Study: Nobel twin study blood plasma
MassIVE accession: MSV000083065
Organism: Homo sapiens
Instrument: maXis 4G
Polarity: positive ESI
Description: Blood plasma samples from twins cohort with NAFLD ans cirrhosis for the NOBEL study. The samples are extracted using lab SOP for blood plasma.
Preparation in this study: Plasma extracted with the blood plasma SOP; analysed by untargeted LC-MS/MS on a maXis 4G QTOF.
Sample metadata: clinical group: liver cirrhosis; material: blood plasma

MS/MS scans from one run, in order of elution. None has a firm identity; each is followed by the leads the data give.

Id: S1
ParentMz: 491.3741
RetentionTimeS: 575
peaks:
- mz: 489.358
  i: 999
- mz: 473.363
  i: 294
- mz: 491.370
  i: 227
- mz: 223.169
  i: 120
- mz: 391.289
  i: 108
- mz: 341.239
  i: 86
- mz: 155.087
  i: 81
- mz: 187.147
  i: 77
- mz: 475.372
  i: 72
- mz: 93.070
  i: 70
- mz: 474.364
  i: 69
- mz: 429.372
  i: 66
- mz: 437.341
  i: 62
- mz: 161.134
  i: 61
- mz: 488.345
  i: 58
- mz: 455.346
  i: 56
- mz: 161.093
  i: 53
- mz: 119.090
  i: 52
Ion formula C30H51O5+; adduct and structure open.

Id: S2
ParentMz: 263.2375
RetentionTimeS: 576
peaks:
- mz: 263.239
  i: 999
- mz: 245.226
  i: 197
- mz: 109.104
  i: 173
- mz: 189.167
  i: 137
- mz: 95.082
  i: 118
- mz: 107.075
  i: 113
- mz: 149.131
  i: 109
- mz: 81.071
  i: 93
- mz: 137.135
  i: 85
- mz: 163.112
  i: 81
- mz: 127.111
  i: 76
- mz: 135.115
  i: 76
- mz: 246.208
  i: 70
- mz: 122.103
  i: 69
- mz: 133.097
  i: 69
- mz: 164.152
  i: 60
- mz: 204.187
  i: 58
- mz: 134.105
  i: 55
Ion formula C18H31O+; adduct and structure open. May be an in-source fragment.

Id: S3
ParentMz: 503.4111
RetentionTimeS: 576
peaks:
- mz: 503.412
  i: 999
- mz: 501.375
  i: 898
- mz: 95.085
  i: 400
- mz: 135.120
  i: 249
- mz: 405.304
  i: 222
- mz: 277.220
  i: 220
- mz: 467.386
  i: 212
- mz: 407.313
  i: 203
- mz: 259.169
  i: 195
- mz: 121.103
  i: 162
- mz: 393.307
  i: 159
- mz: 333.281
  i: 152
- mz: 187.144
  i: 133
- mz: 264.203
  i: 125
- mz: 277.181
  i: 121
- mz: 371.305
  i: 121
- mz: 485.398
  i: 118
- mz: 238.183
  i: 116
Ion formula probably C32H55O4+.

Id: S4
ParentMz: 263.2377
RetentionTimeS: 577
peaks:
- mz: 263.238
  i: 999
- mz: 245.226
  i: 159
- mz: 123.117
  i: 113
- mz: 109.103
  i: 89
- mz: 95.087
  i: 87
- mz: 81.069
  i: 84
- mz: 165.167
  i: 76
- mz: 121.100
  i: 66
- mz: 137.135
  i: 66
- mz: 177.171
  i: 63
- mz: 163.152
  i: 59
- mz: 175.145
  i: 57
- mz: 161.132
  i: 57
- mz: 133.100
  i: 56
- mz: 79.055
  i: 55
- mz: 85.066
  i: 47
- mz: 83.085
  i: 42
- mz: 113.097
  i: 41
Ion formula C18H31O+; adduct and structure open. This scan alone may not settle the call.

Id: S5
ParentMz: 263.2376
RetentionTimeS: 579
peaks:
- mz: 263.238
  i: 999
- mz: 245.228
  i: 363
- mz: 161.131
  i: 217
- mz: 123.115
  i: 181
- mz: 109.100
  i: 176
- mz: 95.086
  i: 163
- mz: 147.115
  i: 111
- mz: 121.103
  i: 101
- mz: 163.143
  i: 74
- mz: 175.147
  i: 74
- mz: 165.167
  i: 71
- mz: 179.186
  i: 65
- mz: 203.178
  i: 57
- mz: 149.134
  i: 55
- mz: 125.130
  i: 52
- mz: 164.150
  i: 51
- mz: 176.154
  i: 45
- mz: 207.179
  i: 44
Ion formula C18H31O+; adduct and structure open. May be an in-source fragment.

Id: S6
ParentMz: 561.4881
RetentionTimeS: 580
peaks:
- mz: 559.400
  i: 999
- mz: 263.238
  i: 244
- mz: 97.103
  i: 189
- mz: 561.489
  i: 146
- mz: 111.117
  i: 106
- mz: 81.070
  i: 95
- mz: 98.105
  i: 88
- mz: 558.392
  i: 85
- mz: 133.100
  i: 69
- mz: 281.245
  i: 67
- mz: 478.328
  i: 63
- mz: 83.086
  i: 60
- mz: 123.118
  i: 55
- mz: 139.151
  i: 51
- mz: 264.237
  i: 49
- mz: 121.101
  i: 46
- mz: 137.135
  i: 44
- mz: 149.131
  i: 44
Ion formula C36H65O4+; adduct and structure open. This scan alone may not settle the call. Much of the strong signal is not assigned to this ion.

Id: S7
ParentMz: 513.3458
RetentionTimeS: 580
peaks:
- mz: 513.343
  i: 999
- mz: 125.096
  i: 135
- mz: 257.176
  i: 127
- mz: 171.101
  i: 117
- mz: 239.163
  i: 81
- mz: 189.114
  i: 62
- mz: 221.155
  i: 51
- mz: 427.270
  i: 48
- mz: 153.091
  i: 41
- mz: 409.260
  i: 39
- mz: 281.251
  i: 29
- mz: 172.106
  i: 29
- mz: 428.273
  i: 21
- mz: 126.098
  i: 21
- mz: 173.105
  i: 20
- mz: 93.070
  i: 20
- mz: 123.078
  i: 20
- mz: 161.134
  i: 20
Ion formula probably C28H49O8+. (p = 0.90)

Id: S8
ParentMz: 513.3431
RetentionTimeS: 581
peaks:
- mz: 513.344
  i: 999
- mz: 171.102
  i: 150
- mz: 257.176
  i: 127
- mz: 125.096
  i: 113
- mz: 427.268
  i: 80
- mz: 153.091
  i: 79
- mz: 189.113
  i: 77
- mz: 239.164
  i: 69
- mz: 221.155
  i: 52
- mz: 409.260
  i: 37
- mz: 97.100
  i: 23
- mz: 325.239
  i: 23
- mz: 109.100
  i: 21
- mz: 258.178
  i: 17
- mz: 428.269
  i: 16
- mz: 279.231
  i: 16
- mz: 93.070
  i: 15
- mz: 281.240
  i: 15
Ion formula probably C28H49O8+. (p = 0.90)

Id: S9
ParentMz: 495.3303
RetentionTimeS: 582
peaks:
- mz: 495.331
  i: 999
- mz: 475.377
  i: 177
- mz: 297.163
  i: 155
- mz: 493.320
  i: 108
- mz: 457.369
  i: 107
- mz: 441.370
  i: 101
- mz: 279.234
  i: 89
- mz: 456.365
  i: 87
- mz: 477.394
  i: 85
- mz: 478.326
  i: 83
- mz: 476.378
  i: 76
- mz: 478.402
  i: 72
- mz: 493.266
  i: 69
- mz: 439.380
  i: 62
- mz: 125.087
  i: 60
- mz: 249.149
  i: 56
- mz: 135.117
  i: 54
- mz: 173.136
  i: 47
Ion formula probably C28H47O7+. This ion alone may not settle the call.

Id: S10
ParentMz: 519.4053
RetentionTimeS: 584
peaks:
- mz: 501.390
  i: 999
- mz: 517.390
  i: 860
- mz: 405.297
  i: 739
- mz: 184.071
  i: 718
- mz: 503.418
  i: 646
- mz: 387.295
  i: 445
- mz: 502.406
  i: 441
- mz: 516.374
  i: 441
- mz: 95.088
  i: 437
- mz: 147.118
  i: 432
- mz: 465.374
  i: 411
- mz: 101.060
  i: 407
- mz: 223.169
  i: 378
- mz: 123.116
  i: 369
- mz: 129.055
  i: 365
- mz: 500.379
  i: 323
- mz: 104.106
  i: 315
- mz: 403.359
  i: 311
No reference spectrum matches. No formula scored well. Neutral losses: 3 H2O to 465.374. Fragments with one fitting formula: 129.055 C6H9O3+.

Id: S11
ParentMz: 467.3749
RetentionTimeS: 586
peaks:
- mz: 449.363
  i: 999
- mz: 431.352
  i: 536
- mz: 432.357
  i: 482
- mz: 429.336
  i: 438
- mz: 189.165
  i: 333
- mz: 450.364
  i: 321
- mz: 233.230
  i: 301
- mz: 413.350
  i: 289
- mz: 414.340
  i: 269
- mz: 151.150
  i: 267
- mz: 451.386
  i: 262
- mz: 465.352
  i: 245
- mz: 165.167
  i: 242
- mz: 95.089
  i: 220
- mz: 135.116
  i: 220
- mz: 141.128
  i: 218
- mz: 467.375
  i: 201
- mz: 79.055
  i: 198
Ion formula C28H51O5+; adduct and structure open.

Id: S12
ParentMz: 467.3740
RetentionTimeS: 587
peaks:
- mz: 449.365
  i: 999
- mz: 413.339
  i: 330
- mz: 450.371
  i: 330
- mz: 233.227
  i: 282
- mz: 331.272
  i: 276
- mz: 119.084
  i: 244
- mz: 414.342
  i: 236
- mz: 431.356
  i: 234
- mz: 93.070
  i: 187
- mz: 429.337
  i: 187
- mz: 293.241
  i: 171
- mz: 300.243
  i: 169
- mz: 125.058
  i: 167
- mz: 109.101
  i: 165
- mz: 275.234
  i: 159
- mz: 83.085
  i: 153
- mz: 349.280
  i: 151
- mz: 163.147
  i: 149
Ion formula probably C28H51O5+.

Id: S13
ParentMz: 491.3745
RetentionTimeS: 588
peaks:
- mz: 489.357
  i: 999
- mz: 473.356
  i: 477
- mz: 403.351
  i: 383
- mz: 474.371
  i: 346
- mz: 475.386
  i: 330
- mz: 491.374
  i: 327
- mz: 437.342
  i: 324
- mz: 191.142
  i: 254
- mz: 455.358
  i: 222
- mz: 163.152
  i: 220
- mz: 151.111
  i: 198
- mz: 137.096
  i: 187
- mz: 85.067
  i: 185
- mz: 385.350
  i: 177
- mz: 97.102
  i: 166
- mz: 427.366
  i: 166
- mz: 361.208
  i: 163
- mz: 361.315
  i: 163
Ion formula C30H51O5+; adduct and structure open. Much of the strong signal is not assigned to this ion.

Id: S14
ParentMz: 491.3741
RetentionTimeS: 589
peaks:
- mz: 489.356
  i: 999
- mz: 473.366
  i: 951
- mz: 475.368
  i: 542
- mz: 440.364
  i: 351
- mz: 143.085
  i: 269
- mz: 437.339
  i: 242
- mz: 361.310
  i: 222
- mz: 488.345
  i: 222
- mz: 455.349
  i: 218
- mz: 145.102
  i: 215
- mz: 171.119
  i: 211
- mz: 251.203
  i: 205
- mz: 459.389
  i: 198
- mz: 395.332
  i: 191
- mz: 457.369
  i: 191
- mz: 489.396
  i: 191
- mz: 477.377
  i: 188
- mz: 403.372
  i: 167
Ion formula probably C30H51O5+.

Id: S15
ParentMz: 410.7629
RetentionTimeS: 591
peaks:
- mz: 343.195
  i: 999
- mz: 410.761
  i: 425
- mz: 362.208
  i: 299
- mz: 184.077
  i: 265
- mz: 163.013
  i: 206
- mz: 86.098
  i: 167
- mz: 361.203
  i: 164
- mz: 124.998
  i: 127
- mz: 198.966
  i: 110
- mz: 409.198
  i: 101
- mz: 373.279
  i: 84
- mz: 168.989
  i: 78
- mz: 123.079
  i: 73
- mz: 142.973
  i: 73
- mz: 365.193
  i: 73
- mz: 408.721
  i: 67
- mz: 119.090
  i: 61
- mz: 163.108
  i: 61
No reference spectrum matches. No formula scored well. Fragments with one fitting formula: 163.108 C6H15N2O3+, 86.098 C5H12N+. Commonly read as 86.098 (leucine or isoleucine immonium), though other structures fit.

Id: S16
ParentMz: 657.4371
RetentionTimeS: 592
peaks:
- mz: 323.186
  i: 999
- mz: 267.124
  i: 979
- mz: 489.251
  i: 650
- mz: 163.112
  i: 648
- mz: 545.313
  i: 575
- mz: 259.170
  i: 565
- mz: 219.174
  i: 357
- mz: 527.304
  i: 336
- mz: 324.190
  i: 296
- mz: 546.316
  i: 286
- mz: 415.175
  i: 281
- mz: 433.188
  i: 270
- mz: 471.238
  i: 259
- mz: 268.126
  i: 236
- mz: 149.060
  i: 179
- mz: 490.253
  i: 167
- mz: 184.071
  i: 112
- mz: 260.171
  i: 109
[M+H]+ of C39H60O8; best candidate, uncertain: CC(C)(C)c1cc(CCC(=O)OCC(CO)(CO)COC(=O)CCc2cc(C(C)(C)C)c(O)c(C(C)(C)C)c2)cc(C(C)(C)C)c1O. Likely class: Benzene and substituted derivatives. (p = 0.59).
Candidates for C39H60O8 [M+H]+, with the chance of each: CC(C)(C)c1cc(CCC(=O)OCC(CO)(CO)COC(=O)CCc2cc(C(C)(C)C)c(O)c(C(C)(C)C)c2)cc(C(C)(C)C)c1O 0.59; CC(C)(C)c1cc(CCC(=O)OCC(C)(COC(=O)CCc2cc(C(C)(C)C)c(O)c(C(C)(C)C)c2)C(O)O)cc(C(C)(C)C)c1O 0.04; other 0.37

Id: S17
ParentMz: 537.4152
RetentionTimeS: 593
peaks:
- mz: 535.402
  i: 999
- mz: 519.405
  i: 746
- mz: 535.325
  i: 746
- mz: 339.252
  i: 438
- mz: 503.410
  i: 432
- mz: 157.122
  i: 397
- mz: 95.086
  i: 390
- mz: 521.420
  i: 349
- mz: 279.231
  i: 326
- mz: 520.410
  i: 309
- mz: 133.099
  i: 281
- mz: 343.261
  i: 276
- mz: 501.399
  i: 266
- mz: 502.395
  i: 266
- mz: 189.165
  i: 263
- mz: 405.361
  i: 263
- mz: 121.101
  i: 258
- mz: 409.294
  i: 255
Ion formula probably C32H57O6+. This scan alone may not settle the call.

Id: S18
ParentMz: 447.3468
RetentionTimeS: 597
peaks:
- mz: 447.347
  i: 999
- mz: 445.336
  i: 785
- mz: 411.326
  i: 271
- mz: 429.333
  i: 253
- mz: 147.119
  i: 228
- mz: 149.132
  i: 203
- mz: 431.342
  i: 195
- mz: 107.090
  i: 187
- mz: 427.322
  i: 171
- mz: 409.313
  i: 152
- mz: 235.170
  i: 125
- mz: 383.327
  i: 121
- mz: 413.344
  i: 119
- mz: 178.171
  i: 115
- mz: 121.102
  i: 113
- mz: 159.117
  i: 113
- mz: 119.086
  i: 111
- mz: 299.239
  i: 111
Ion formula probably C28H47O4+.

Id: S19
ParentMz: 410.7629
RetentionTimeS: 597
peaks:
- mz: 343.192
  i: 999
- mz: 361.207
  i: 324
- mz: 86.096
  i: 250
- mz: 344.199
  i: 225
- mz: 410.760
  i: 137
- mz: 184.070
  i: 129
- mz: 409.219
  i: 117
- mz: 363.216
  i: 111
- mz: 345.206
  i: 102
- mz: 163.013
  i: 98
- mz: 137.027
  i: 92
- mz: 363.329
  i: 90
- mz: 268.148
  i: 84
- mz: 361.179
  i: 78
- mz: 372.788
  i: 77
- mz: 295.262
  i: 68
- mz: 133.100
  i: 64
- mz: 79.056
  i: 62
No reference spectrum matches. No formula scored well. Fragments with one fitting formula: 86.096 C5H12N+. Commonly read as 86.096 (leucine or isoleucine immonium), though other structures fit.

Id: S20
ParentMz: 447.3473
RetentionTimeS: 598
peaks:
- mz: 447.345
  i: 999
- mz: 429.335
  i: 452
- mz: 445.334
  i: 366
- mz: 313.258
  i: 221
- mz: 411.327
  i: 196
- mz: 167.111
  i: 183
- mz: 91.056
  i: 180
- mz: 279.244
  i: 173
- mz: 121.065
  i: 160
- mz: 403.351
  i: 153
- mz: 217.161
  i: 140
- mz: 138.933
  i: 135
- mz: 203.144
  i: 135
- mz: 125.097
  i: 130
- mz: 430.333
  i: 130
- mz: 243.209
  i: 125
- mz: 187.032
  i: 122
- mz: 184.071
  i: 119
Ion formula probably C28H47O4+.

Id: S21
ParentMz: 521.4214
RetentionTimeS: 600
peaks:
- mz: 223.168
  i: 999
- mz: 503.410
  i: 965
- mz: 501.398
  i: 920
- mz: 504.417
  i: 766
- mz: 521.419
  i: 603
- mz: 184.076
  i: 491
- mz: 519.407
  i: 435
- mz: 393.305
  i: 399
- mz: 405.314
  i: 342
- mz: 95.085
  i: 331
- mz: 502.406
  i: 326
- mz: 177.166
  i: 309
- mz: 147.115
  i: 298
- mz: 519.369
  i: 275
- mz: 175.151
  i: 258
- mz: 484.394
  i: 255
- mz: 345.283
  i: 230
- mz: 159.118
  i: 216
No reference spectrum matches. No formula scored well. Neutral losses: H2O to 503.410. Fragments with one fitting formula: 159.118 C12H15+, 95.085 C7H11+.

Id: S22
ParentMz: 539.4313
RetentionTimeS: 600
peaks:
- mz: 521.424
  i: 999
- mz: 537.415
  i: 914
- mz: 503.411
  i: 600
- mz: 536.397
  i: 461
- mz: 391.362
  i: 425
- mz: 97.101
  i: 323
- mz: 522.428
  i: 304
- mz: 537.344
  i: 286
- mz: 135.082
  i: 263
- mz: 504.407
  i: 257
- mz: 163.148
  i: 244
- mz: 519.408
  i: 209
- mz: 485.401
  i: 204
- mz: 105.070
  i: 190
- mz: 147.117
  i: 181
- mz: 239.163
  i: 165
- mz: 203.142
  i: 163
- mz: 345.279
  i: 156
Ion formula probably C32H59O6+.

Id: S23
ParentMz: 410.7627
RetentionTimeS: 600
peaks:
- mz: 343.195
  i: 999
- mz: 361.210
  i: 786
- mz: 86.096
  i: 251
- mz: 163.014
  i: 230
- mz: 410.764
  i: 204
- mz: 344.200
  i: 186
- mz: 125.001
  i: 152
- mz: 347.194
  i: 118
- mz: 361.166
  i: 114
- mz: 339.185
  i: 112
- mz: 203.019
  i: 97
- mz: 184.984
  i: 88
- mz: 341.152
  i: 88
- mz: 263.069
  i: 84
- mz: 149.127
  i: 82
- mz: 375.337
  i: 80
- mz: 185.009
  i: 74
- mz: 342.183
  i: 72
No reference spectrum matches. No formula scored well. Fragments with one fitting formula: 86.096 C5H12N+. Commonly read as 86.096 (leucine or isoleucine immonium), though other structures fit.

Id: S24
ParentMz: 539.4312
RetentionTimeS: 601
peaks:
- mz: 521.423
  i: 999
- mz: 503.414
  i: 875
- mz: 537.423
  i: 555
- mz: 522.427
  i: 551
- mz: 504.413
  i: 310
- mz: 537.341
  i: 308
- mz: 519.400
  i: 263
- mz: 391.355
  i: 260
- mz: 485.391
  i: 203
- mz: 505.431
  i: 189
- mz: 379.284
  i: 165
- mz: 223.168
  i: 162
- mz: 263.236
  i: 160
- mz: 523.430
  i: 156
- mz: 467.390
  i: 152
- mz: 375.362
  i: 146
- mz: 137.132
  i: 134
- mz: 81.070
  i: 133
Ion formula probably C32H59O6+.

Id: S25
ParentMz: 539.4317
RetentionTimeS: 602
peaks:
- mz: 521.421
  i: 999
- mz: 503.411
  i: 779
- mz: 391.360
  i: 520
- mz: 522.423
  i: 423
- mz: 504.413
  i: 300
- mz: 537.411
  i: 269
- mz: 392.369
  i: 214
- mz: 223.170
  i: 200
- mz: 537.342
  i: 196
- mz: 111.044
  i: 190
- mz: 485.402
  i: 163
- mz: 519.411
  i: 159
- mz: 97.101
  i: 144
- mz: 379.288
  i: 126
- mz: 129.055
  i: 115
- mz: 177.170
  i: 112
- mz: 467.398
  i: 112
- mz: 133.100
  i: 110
Ion formula probably C32H59O6+. This scan alone may not settle the call. (p = 0.81)
